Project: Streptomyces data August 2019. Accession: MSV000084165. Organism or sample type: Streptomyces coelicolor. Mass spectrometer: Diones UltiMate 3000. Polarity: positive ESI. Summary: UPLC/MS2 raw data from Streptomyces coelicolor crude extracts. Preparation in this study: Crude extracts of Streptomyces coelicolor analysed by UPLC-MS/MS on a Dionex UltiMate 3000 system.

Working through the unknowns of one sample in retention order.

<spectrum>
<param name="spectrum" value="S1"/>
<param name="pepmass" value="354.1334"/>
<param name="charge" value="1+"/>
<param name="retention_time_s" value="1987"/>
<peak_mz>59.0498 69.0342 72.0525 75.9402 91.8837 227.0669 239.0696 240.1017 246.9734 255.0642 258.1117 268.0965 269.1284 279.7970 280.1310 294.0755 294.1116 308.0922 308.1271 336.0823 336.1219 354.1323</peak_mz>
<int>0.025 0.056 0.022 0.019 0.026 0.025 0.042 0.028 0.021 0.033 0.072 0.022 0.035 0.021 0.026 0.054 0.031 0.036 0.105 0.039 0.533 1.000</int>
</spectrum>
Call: Best ion formula, uncertain: C20H20NO5+. A better scan would help confirm this. (p = 0.81).
Annotated peaks: 354.1323 C20H20NO5+ (precursor); 336.1219 C20H18NO4+ loss of H2O; 308.1271 C19H18NO3+ loss of CH2O2; 308.0922 C18H14NO4+ loss of C2H6O; 294.1116 C18H16NO3+ loss of C2H4O2; 294.0755 C17H12NO4+ loss of C3H8O; 280.1310 C18H18NO2+ loss of C2H2O3; 268.0965 C16H14NO3+ loss of C4H6O2; 258.1117 C15H16NO3+ loss of C5H4O2; 255.0642 C15H11O4+ loss of C5H9NO; 240.1017 C15H14NO2+ loss of C5H6O3; 239.0696 C15H11O3+ loss of C5H9NO2; 69.0342 C4H5O+; 59.0498 C3H7O+

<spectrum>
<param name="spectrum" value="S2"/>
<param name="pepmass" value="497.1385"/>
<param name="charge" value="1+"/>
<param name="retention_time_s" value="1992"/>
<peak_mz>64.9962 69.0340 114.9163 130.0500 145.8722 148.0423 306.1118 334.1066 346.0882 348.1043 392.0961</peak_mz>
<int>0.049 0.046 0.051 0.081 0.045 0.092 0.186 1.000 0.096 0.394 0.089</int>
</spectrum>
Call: Best ion formula, uncertain: C25H25N2O7S+. (p = 0.73).
Annotated peaks: 392.0961 C22H18NO4S+ loss of C3H7NO3; 334.1066 C20H16NO4+ loss of C5H9NO3S; 306.1118 C19H16NO3+ loss of C6H9NO4S; 148.0423 C5H10NO2S+; 130.0500 C5H8NO3+; 69.0340 C4H5O+

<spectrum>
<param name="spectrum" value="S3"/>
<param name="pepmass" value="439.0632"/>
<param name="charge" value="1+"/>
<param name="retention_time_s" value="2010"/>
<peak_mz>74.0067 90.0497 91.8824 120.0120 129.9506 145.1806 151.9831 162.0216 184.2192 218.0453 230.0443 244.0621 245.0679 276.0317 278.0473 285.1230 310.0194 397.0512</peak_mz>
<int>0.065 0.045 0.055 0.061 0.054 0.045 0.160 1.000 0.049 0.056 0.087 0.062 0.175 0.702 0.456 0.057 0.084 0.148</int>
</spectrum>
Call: Neutral losses: C2H2O to 397.0512. Candidate ion formulas, none certain: C18H19N2O7S2+ 0.10. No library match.

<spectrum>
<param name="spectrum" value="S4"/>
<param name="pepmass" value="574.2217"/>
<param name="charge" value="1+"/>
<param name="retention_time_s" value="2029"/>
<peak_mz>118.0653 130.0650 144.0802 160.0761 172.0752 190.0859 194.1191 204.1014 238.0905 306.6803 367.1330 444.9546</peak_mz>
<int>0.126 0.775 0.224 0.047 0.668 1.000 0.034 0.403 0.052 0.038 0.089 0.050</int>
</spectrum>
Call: Small ions: 130.0650 C9H8N+, 118.0653 C8H8N+. No confident formula. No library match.

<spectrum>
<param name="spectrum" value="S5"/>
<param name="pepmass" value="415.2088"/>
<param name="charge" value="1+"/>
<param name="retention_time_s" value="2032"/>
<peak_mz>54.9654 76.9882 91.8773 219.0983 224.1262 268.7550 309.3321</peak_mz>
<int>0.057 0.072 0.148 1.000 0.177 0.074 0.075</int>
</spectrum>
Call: Best ion formula, uncertain: C22H32NaO6+. (p = 0.73).
Annotated peaks: 219.0983 C11H16NaO3+ loss of C11H16O3; 76.9882 CHO4+

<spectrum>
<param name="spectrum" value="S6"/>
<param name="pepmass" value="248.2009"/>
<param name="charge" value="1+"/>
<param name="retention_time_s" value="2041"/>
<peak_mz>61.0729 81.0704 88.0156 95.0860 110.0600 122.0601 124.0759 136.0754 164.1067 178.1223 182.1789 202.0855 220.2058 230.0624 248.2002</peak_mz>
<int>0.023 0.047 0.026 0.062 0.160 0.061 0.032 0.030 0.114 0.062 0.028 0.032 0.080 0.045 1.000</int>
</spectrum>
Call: C16H26NO+; most likely C16H25NO as [M+H]+. No structure assigned. (p = 0.77).
Annotated peaks: 248.2002 C16H26NO+ (precursor); 220.2058 C15H26N+ loss of CO; 178.1223 C11H16NO+ loss of C5H10; 164.1067 C10H14NO+ loss of C6H12; 136.0754 C8H10NO+ loss of C8H16; 124.0759 C7H10NO+ loss of C9H16; 122.0601 C7H8NO+ loss of C9H18; 110.0600 C6H8NO+ loss of C10H18; 95.0860 C7H11+ loss of C9H15NO; 81.0704 C6H9+ loss of C10H17NO

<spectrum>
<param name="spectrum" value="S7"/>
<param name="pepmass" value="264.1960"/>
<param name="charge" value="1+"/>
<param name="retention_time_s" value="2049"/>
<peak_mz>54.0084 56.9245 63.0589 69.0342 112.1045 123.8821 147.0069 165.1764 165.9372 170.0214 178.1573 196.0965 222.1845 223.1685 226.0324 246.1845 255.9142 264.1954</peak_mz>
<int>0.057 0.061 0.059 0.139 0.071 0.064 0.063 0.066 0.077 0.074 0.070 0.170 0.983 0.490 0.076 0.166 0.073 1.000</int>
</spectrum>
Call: The ion is C16H26NO2+. A better scan would help confirm this. (p = 0.98).
Annotated peaks: 264.1954 C16H26NO2+ (precursor); 246.1845 C16H24NO+ loss of H2O; 223.1685 C14H23O2+ loss of C2H3N; 222.1845 C14H24NO+ loss of C2H2O; 178.1573 C12H20N+ loss of C4H6O2; 69.0342 C4H5O+ loss of C12H21NO

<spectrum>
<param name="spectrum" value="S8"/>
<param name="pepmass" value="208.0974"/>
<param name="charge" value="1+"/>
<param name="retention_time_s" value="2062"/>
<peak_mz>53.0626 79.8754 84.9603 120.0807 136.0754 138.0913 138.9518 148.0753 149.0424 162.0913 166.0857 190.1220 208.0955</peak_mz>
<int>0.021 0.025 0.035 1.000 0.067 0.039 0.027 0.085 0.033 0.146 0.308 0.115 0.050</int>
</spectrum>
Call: [M+H]+ of C11H13NO3; probably N-acetylphenylalanine, CC(=O)NC(Cc1ccccc1)C(=O)O or a near isomer. (p = 0.74).
Annotated peaks: 208.0955 C11H14NO3+ (precursor); 166.0857 C9H12NO2+ loss of C2H2O; 162.0913 C10H12NO+ loss of CH2O2; 148.0753 C9H10NO+ loss of C2H4O2; 136.0754 C8H10NO+ loss of C3H4O2; 120.0807 C8H10N+ loss of C3H4O3
Ranked candidates for C11H13NO3 [M+H]+: N-acetylphenylalanine, CC(=O)NC(Cc1ccccc1)C(=O)O: 46%; not listed: 54%

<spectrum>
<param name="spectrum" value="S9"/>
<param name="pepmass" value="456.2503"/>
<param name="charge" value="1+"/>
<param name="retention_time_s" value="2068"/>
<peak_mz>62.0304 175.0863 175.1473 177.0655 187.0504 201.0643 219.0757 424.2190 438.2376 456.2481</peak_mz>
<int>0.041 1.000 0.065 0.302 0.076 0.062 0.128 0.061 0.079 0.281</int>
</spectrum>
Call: Best ion formula, uncertain: C25H34N3O5+. (p = 0.80).
Annotated peaks: 456.2481 C25H34N3O5+ (precursor); 438.2376 C25H32N3O4+ loss of H2O; 424.2190 C24H30N3O4+ loss of CH4O; 219.0757 C11H11N2O3+; 201.0643 C11H9N2O2+; 187.0504 C10H7N2O2+; 177.0655 C9H9N2O2+; 175.1473 C13H19+; 175.0863 C10H11N2O+

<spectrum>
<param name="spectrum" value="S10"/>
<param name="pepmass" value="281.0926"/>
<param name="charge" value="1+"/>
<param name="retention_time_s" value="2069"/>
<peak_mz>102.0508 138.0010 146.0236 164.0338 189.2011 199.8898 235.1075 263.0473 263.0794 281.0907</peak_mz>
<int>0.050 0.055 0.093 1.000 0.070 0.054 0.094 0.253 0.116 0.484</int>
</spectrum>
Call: Candidate ion formulas, none certain: C16H13N2O3+ 0.70. The first would be C16H12N2O3 as [M+H]+. If C16H13N2O3+: fragment formulas: 263.0794 C16H11N2O2+, 164.0338 C8H6NO3+. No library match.

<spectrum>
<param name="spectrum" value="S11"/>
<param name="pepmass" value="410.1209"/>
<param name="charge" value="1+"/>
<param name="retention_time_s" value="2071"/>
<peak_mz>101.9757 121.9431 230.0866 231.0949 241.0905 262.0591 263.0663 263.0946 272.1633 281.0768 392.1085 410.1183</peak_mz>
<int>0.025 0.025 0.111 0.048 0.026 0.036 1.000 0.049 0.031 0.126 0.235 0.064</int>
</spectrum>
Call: Neutral losses: H2O to 392.1085, C5H7NO3 to 281.0768. Candidate ion formulas, none certain: C18H24N3O4S2+ 0.32; C14H24N3O9S+ 0.09. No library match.

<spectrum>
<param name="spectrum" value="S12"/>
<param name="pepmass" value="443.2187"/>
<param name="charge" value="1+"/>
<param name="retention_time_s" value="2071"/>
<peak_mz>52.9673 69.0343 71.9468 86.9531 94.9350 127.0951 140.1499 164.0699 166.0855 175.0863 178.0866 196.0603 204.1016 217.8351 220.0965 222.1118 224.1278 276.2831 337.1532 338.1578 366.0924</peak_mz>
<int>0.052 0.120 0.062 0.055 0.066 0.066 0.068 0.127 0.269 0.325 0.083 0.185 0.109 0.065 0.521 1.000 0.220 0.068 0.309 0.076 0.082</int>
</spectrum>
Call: Best ion formula, uncertain: C24H31N2O6+. (p = 0.74).
Annotated peaks: 337.1532 C20H21N2O3+ loss of C4H10O3; 224.1278 C12H18NO3+; 222.1118 C12H16NO3+; 220.0965 C12H14NO3+; 204.1016 C12H14NO2+; 196.0603 C9H10NO4+; 178.0866 C10H12NO2+; 175.0863 C10H11N2O+; 166.0855 C9H12NO2+; 164.0699 C9H10NO2+; 69.0343 C4H5O+

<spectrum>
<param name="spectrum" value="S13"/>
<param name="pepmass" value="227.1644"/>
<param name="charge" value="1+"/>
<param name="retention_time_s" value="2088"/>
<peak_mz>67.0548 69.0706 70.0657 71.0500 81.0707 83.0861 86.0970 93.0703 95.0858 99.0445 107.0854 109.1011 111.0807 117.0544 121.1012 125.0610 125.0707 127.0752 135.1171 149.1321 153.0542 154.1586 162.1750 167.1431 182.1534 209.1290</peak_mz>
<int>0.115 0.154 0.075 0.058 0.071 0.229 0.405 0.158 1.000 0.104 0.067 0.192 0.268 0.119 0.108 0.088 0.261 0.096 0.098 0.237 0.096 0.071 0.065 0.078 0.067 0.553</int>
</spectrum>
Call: Small ions: 154.1586 C10H20N+, 149.1321 C11H17+, 135.1171 C10H15+, 121.1012 C9H13+, 117.0544 C5H9O3+, 109.1011 C8H13+, 107.0854 C8H11+, 95.0858 C7H11+, 93.0703 C7H9+, 83.0861 C6H11+, 81.0707 C6H9+, 71.0500 C4H7O+, 69.0706 C5H9+, 67.0548 C5H7+. No confident formula. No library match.

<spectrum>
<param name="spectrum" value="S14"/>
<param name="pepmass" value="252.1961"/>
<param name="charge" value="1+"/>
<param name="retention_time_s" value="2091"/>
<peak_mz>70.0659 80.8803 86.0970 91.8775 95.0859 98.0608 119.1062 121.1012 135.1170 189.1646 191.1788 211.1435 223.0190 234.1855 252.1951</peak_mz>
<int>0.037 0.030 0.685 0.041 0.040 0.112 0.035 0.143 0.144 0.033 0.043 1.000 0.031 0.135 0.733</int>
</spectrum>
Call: Best ion formula, uncertain: C15H26NO2+. (p = 0.85).
Annotated peaks: 252.1951 C15H26NO2+ (precursor); 234.1855 C15H24NO+ loss of H2O; 191.1788 C14H23+ loss of CH3NO2; 135.1170 C10H15+ loss of C5H11NO2; 121.1012 C9H13+ loss of C6H13NO2; 98.0608 C5H8NO+ loss of C10H18O; 95.0859 C7H11+ loss of C8H15NO2; 86.0970 C5H12N+ loss of C10H14O2

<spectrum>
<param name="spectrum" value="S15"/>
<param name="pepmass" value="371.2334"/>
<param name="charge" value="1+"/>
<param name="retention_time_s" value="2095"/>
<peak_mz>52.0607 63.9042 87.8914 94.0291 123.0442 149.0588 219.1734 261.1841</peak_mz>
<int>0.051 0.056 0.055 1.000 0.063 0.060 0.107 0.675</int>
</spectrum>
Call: Candidate ion formulas, none certain: C22H31N2O3+ 0.57. The first would be C22H30N2O3 as [M+H]+. If C22H31N2O3+: peaks explained: 261.1841 C17H25O2+, 219.1734 C15H23O+, 149.0588 C9H9O2+, 123.0442 C7H7O2+, 94.0291 C5H4NO+. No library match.
